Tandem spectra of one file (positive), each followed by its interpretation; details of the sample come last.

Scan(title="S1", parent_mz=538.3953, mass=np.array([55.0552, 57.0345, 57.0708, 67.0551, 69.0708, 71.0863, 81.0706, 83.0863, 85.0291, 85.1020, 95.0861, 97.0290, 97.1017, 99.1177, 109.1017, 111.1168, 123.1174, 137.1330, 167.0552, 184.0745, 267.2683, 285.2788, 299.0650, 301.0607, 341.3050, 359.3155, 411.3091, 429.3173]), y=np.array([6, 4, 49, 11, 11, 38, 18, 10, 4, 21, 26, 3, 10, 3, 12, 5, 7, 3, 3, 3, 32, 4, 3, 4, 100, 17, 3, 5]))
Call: Probably MGMG 18:0, C27H52O9, as [M+NH4]+. Energy setting: 27.5.
Peaks:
- 359.3155 C21H43O4+
- 341.3050 C21H41O3+
- 267.2683 C18H35O+
- 123.1174 C9H15+
- 111.1168 C8H15+
- 109.1017 C8H13+
- 97.1017 C7H13+
- 95.0861 C7H11+
- 85.1020 C6H13+
- 83.0863 C6H11+
- 81.0706 C6H9+
- 71.0863 C5H11+
- 69.0708 C5H9+
- 67.0551 C5H7+
- 57.0708 C4H9+
- 55.0552 C4H7+

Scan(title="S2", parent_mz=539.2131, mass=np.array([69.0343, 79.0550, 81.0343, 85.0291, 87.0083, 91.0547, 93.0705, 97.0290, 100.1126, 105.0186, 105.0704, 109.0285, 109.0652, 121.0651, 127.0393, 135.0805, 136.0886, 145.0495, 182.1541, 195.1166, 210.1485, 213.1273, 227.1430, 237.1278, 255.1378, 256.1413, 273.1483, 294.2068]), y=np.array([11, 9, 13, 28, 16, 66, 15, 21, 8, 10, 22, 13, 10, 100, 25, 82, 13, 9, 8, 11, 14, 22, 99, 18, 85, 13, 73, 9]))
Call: Best ion formula, uncertain: C26H35O12+. Energy setting: 27.5.
Peaks:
- 273.1483 C17H21O3+
- 255.1378 C17H19O2+
- 237.1278 C17H17O+
- 227.1430 C16H19O+
- 213.1273 C15H17O+
- 195.1166 C15H15+
- 145.0495 C6H9O4+
- 136.0886 C9H12O+•
- 135.0805 C9H11O+
- 127.0393 C6H7O3+
- 121.0651 C8H9O+
- 109.0652 C7H9O+
- 109.0285 C6H5O2+
- 105.0704 C8H9+
- 105.0186 C3H5O4+
- 97.0290 C5H5O2+
- 93.0705 C7H9+
- 91.0547 C7H7+
- 87.0083 C3H3O3+
- 85.0291 C4H5O2+
- 81.0343 C5H5O+
- 79.0550 C6H7+
- 69.0343 C4H5O+

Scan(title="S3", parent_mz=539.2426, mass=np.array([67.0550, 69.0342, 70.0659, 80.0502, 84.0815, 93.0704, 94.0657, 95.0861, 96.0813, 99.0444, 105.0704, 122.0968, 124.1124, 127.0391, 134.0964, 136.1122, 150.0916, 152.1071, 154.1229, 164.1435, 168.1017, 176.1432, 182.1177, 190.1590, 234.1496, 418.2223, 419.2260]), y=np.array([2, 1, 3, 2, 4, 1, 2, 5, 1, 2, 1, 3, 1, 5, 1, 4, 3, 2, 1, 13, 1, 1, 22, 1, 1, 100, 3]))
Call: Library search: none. Tentative formulas, best first: C26H39N2O8S+, score 0.24. Low-mass fragments fit 164.1435 C11H18N+, 95.0861 C7H11+. Energy setting: 27.5.

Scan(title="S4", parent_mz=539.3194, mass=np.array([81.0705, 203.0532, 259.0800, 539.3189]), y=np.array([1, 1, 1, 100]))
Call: Ion C27H48NaO9+, likely [M+Na]+ of C27H48O9; structure open. Energy setting: 27.5.
Peaks:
- 539.3189 C27H48NaO9+ precursor
- 203.0532 C6H12NaO6+
- 81.0705 C6H9+

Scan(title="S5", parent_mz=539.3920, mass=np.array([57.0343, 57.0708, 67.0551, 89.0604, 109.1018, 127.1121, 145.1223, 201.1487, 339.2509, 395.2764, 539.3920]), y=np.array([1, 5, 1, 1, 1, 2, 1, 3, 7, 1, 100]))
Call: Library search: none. Formula: undetermined. Low-mass fragments fit 145.1223 C8H17O2+, 127.1121 C8H15O+, 109.1018 C8H13+. Energy setting: 27.5.

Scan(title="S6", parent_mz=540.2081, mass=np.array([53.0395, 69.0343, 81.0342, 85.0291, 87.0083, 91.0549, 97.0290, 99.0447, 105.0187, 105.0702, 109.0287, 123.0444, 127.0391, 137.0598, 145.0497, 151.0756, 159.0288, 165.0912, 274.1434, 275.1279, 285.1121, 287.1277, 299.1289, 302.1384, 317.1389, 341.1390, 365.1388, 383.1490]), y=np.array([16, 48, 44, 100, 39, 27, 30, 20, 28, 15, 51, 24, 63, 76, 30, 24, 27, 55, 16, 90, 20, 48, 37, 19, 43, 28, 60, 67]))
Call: Ion C25H34NO12+, likely [M+NH4]+ of C25H30O12; structure open. Energy setting: 27.5.
Peaks:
- 383.1490 C22H23O6+
- 365.1388 C22H21O5+
- 341.1390 C20H21O5+
- 317.1389 C18H21O5+
- 302.1384 C17H20NO4+
- 299.1289 C18H19O4+
- 287.1277 C17H19O4+
- 285.1121 C17H17O4+
- 275.1279 C16H19O4+
- 274.1434 C16H20NO3+
- 165.0912 C10H13O2+
- 159.0288 C6H7O5+
- 151.0756 C9H11O2+
- 145.0497 C6H9O4+
- 137.0598 C8H9O2+
- 127.0391 C6H7O3+
- 123.0444 C7H7O2+
- 109.0287 C6H5O2+
- 105.0702 C8H9+
- 105.0187 C3H5O4+
- 99.0447 C5H7O2+
- 97.0290 C5H5O2+
- 91.0549 C7H7+
- 87.0083 C3H3O3+
- 85.0291 C4H5O2+
- 81.0342 C5H5O+
- 69.0343 C4H5O+
- 53.0395 C4H5+
Structure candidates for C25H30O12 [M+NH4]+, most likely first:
- 0.14 COc1ccc(C2=COC3CC(OC4OC(COC(=O)CC(=O)O)C(O)C(O)C4O)CCC3C2=O)cc1
- 0.86 something else

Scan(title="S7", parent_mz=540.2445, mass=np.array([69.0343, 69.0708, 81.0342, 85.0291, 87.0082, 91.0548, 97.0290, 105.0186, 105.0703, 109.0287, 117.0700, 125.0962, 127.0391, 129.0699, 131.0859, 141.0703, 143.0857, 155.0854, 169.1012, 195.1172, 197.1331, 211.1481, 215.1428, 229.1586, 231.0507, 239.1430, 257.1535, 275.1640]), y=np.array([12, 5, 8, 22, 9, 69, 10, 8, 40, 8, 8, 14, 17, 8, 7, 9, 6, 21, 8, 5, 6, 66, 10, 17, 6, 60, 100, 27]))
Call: Best ion formula, uncertain: C26H38NO11+. Energy setting: 27.5.
Peaks:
- 275.1640 C17H23O3+
- 257.1535 C17H21O2+
- 239.1430 C17H19O+
- 231.0507 C9H11O7+
- 229.1586 C16H21O+
- 215.1428 C15H19O+
- 211.1481 C16H19+
- 197.1331 C15H17+
- 195.1172 C15H15+
- 169.1012 C13H13+
- 155.0854 C12H11+
- 143.0857 C11H11+
- 141.0703 C11H9+
- 131.0859 C10H11+
- 129.0699 C10H9+
- 127.0391 C6H7O3+
- 125.0962 C8H13O+
- 117.0700 C9H9+
- 109.0287 C6H5O2+
- 105.0703 C8H9+
- 105.0186 C3H5O4+
- 97.0290 C5H5O2+
- 91.0548 C7H7+
- 87.0082 C3H3O3+
- 85.0291 C4H5O2+
- 81.0342 C5H5O+
- 69.0708 C5H9+
- 69.0343 C4H5O+

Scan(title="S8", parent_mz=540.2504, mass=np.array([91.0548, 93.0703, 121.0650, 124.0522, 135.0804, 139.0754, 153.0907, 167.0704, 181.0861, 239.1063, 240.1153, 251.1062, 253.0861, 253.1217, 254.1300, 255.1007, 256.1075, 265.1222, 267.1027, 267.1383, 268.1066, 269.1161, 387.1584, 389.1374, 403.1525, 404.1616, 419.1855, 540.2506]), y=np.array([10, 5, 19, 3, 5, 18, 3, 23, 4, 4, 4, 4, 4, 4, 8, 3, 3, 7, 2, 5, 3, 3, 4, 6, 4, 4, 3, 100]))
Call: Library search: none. Formula: undetermined. Low-mass fragments fit 135.0804 C9H11O+, 121.0650 C8H9O+, 93.0703 C7H9+, 91.0548 C7H7+. Often a marker: 91.0548 (benzyl or tropylium); isomers are possible. Energy setting: 27.5.

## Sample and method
Species named by the depositors: Stemona japonica
Instrument: Q Exactive
Dataset: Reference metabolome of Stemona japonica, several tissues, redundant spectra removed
